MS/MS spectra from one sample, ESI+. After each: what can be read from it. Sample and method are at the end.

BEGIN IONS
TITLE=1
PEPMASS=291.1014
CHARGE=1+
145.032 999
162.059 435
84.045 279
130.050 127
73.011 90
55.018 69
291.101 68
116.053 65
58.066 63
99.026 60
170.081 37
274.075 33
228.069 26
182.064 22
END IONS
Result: Neutral losses: C5H7NO3 to 162.059. Assigned ions: 162.059 C6H12NO2S+, 145.032 C6H9O2S+, 84.045 C4H6NO+. [M+H]+ of C11H18N2O5S; best candidate, uncertain: CC=CSCC(NC(=O)CCC(N)C(=O)O)C(=O)O. Eluted at 216 s.
Structure candidates for C11H18N2O5S [M+H]+, most likely first: CC=CSCC(NC(=O)CCC(N)C(=O)O)C(=O)O (54%) | something else (46%)

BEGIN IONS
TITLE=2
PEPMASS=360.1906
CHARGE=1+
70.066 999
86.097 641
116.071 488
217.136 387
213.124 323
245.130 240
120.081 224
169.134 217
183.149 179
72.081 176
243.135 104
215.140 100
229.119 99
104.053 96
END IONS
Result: Ion formula probably C19H26N3O4+. This scan alone may not settle the call. Eluted at 218 s.
Structure candidates for C19H25N3O4 [M+H]+, most likely first: Phe-Pro-Pro, NC(Cc1ccccc1)C(=O)N1CCCC1C(=O)N1CCCC1C(=O)O (44%) | something else (56%)

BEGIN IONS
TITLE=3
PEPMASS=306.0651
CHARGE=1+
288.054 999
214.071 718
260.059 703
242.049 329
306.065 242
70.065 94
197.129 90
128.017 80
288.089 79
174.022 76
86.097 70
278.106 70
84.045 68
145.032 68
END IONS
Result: Neutral losses: H2O to 288.054, CH2O2 to 260.059, CH2O2 + H2O to 242.049. Fragment formulas: 288.054 C11H14NO6S+, 260.059 C10H14NO5S+, 242.049 C10H12NO4S+, 214.071 C9H12NO5+, 128.017 C5H6NOS+, 70.065 C4H8N+. Ion formula probably C11H16NO7S+. Eluted at 220 s.

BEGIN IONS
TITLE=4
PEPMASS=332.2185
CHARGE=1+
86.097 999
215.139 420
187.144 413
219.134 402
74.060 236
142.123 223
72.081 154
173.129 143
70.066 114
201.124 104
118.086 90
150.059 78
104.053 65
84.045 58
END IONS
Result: Fragments: 215.139 C10H19N2O3+, 86.097 C5H12N+. Tentatively Ile-Thr-Val, CCC(C)C(N)C(=O)NC(C(=O)NC(C(=O)O)C(C)C)C(C)O or a related isomer (C15H29N3O5, [M+H]+). Eluted at 221 s.
Structure candidates for C15H29N3O5 [M+H]+, most likely first: Ile-Thr-Val, CCC(C)C(N)C(=O)NC(C(=O)NC(C(=O)O)C(C)C)C(C)O (41%) | Leu-Thr-Val, CC(C)CC(N)C(=O)NC(C(=O)NC(C(=O)O)C(C)C)C(C)O (7%) | something else (52%)

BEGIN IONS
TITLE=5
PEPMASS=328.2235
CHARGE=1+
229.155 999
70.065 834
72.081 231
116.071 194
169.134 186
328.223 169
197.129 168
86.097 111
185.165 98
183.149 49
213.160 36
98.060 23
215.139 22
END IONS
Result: Tentatively Diprotin B, CC(C)CC(NC(=O)C1CCCN1C(=O)C(N)C(C)C)C(=O)O or a related isomer (C16H29N3O4, [M+H]+). Class: Carboxylic acids and derivatives. Eluted at 222 s.
Structure candidates for C16H29N3O4 [M+H]+, most likely first: Diprotin B, CC(C)CC(NC(=O)C1CCCN1C(=O)C(N)C(C)C)C(=O)O (30%) | CCC(C)C(NC(=O)C1CCCN1C(=O)C(N)C(C)C)C(=O)O (11%) | something else (59%)

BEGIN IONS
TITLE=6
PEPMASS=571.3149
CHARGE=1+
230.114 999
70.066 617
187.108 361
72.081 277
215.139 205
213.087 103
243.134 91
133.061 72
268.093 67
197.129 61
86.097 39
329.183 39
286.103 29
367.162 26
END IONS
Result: By mass alone: 72.081 C4H10N+, 70.066 C4H8N+. Eluted at 222 s.

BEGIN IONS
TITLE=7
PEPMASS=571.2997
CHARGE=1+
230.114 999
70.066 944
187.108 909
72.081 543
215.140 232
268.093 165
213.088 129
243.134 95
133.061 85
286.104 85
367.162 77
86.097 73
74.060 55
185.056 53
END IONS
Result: By mass alone: 86.097 C5H12N+, 74.060 C3H8NO+, 72.081 C4H10N+, 70.066 C4H8N+. Eluted at 224 s.

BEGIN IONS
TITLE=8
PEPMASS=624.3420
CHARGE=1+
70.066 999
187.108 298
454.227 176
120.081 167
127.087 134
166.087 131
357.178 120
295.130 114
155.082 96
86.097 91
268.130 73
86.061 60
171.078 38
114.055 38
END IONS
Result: By mass alone: 166.087 C9H12NO2+, 127.087 C6H11N2O+, 120.081 C8H10N+, 86.097 C5H12N+, 70.066 C4H8N+. Eluted at 224 s.

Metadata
Sample origin: Bacteroides thetaiotaomicron
Instrument: Q Exactive
Study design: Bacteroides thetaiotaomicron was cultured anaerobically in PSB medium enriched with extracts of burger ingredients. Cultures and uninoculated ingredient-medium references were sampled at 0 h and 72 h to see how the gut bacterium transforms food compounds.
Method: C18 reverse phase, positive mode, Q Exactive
Medium: PSB
Time: 72 h
Extract: C18 SPE, methanol-water (1:1)
Treatment: Onions extract
Strain: VPI-5482
Dataset: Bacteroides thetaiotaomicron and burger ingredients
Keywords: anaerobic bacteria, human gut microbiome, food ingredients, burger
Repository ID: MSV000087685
